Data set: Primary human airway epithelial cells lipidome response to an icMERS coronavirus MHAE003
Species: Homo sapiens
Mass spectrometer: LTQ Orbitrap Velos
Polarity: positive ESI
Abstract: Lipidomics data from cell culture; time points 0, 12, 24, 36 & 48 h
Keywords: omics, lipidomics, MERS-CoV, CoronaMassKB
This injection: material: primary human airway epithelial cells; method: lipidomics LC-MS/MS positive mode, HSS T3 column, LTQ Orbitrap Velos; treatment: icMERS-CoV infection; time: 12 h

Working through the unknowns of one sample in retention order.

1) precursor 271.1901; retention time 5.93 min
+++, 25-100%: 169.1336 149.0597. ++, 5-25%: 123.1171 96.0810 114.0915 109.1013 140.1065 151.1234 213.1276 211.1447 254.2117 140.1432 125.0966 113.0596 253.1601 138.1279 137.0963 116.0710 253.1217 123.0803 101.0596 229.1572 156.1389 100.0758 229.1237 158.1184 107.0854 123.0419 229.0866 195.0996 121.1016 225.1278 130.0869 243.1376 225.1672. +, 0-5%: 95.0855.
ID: Ion formula probably C15H27O4+. A better scan would help confirm this.

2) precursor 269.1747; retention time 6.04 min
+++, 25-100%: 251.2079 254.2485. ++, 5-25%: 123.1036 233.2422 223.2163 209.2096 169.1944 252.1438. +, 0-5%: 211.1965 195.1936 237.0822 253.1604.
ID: Ion formula C15H25O4+; adduct and structure open. A better scan would help confirm this. Much of the strong signal is not assigned to this ion.

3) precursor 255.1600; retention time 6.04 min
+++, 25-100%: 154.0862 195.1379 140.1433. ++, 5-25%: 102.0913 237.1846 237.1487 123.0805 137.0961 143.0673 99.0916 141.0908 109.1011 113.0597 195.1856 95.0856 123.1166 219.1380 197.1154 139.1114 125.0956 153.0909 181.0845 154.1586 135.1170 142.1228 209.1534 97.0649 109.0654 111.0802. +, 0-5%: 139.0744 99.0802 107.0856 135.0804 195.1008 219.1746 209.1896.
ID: By mass alone: 154.1586 C10H20N+, 137.0961 C9H13O+, 135.1170 C10H15+, 123.1166 C9H15+, 123.0805 C8H11O+, 113.0597 C6H9O2+, 109.1011 C8H13+, 109.0654 C7H9O+, 102.0913 C5H12NO+, 97.0649 C6H9O+, 95.0856 C7H11+.

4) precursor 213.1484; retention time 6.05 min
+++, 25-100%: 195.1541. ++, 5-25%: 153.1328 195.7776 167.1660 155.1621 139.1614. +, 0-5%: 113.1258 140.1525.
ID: Ion formula C12H21O3+; adduct and structure open. A better scan would help confirm this. Much of the strong signal is not assigned to this ion.

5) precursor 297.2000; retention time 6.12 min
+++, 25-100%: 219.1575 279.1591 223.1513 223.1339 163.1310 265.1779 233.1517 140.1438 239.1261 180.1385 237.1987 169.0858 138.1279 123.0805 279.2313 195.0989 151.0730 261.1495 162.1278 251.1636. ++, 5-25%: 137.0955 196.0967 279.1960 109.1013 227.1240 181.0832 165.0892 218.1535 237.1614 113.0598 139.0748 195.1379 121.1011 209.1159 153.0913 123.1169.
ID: By mass alone: 162.1278 C11H16N+, 140.1438 C9H18N+, 138.1279 C9H16N+, 123.1169 C9H15+, 123.0805 C8H11O+, 121.1011 C9H13+, 109.1013 C8H13+.

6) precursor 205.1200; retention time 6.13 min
+++, 25-100%: 205.1223 [C13H17O2+ precursor]. ++, 5-25%: 177.0910 [C11H13O2+ (C2H4 lost)] 149.0598 [C9H9O2+ (C4H8 lost)] 159.0806 [C11H11O+ (C2H6O lost)] 187.1119 [C13H15O+ (H2O lost)]. +, 0-5%: 135.0805 [C9H11O+ (C4H6O lost)] 177.1274 [C12H17O+ (CO lost)] 163.1117 [C11H15O+ (C2H2O lost)] 133.0648 [C9H9O+ (C4H8O lost)] 131.0492 [C9H7O+ (C4H10O lost)] 163.0754 [C10H11O2+ (C3H6 lost)] 177.0549 149.0962 [C10H13O+ (C3H4O lost)] 187.1486 159.1169 [C12H15+ (CH2O2 lost)] 161.0962 [C11H13O+ (C2H4O lost)] 145.1012 [C11H13+ (C2H4O2 lost)] 147.1170 [C11H15+ (C2H2O2 lost)] 131.0855 [C10H11+ (C3H6O2 lost)] 107.0493 [C7H7O+ (C6H10O lost)] 121.1012 [C9H13+ (C4H4O2 lost)] 147.0806 [C10H11O+ (C3H6O lost)] 149.1327 [C11H17+ (C2O2 lost)] 109.1015 [C8H13+ (C5H4O2 lost)] 121.0285 [C7H5O2+ (C6H12 lost)] 161.1327 [C12H17+ (CO2 lost)] 135.1167 [C10H15+ (C3H2O2 lost)] 163.1485 119.0856 [C9H11+ (C4H6O2 lost)] 121.0650 [C8H9O+ (C5H8O lost)] 123.0804 [C8H11O+ (C5H6O lost)] 105.0698 [C8H9+] 107.0857 187.0748 175.1119 189.0659.
ID: Ion C13H17O2+, likely [M+H]+ of C13H16O2; structure open. Confidence 0.76.

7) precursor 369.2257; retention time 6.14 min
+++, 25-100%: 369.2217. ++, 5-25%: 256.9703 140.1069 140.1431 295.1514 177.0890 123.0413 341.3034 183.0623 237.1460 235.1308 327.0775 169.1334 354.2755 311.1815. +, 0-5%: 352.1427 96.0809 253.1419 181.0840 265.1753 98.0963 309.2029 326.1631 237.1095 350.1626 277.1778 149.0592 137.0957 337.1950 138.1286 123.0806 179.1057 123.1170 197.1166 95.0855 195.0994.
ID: By mass alone: 140.1431 C9H18N+, 123.1170 C9H15+, 123.0806 C8H11O+, 98.0963 C6H12N+, 96.0809 C6H10N+, 95.0855 C7H11+.

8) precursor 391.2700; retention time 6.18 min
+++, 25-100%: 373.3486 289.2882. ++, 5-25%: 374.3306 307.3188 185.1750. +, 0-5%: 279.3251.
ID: Ion formula C21H35N4O3+; adduct and structure open. A better scan would help confirm this. Much of the strong signal is not assigned to this ion.

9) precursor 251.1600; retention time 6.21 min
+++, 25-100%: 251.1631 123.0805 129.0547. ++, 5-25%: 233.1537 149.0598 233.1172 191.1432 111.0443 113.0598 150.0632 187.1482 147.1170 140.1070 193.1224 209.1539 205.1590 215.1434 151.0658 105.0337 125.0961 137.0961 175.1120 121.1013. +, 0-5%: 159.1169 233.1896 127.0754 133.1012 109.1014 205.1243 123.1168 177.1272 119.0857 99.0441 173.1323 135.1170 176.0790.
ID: By mass alone: 129.0547 C6H9O3+, 127.0754 C7H11O2+, 125.0961 C8H13O+, 123.1168 C9H15+, 113.0598 C6H9O2+, 109.1014 C8H13+, 99.0441 C5H7O2+.

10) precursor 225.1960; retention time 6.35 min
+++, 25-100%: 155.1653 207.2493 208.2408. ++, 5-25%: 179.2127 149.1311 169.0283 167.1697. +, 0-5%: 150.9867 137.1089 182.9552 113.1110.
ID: Ion formula probably C13H25N2O+. A better scan would help confirm this. Much of the strong signal is not assigned to this ion.

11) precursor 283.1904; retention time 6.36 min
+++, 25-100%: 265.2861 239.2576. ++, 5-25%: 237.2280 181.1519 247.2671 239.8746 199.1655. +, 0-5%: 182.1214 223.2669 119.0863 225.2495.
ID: Ion formula probably C16H27O4+. A better scan would help confirm this. Much of the strong signal is not assigned to this ion.

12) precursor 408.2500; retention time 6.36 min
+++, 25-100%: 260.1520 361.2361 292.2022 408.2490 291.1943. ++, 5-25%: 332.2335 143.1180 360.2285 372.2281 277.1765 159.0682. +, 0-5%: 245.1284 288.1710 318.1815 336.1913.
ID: By mass alone: 143.1180 C7H15N2O+. Ranked ion formulas (unconfirmed): C21H34N3O5+, score 0.30.

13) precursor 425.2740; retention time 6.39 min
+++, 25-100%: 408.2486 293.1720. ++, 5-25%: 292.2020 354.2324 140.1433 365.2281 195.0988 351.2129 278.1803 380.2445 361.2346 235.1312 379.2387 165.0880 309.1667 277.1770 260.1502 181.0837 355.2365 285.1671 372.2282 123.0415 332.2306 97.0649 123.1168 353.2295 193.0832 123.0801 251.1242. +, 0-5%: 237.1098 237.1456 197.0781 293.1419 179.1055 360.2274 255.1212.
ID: Precursor loses NH3 to 408.2486. By mass alone: 140.1433 C9H18N+, 123.1168 C9H15+, 97.0649 C6H9O+.

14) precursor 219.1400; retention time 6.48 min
+++, 25-100%: 219.1382 [C14H19O2+ precursor] 173.0962 [C12H13O+ (C2H6O lost)]. ++, 5-25%: 201.0912 145.0649 [C10H9O+ (C4H10O lost)] 201.1275 [C14H17O+ (H2O lost)] 191.0704 149.0598 [C9H9O2+ (C5H10 lost)] 191.1069 [C12H15O2+ (C2H4 lost)]. +, 0-5%: 147.0805 [C10H11O+ (C4H8O lost)] 163.0754 [C10H11O2+ (C4H8 lost)] 177.1276 [C12H17O+ (C2H2O lost)] 177.0912 [C11H13O2+ (C3H6 lost)] 175.1118 [C12H15O+ (C2H4O lost)] 161.1328 [C12H17+ (C2H2O2 lost)] 173.0604 135.0804 [C9H11O+ (C5H8O lost)] 141.0006 159.1171 [C12H15+ (C2H4O2 lost)] 161.0963 [C11H13O+ (C3H6O lost)] 201.1633 137.0959 [C9H13O+ (C5H6O lost)] 149.0964.
ID: Ion C14H19O2+, likely [M+H]+ of C14H18O2; structure open. Confidence 0.82.

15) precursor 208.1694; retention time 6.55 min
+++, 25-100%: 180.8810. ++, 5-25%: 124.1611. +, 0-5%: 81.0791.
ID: Ion formula C13H22NO+; adduct and structure open. A better scan would help confirm this. Much of the strong signal is not assigned to this ion.
